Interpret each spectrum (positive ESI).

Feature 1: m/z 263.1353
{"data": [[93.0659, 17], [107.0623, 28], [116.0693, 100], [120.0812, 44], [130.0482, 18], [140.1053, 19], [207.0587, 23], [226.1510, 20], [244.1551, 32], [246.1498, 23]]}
Small ions: 120.0812 C8H10N+, 116.0693 C5H10NO2+. Retention time: 140 s.

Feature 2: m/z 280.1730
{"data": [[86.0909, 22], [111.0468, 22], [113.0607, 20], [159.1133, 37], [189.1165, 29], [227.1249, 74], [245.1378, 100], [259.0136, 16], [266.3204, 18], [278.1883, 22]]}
Tentative composition C12H26NO6+. A better scan would help confirm this. Some main peaks are unassigned, so the spectrum may be mixed. Retention time: 181 s.

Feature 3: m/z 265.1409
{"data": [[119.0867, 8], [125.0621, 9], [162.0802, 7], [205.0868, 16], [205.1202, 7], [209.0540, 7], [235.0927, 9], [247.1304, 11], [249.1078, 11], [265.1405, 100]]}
Precursor loses H2O to 247.1304, C2H4O2 to 205.1202. Retention time: 188 s.

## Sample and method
Source: Homo sapiens
MS platform: maXis
Study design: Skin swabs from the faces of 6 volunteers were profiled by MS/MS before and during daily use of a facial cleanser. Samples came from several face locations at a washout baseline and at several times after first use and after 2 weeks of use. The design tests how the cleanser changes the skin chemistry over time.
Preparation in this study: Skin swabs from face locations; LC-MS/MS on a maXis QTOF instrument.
Sample metadata: time: day 1, 0 hours after first use; treatment: Colgate facial cleanser; material: facial skin swab
Title: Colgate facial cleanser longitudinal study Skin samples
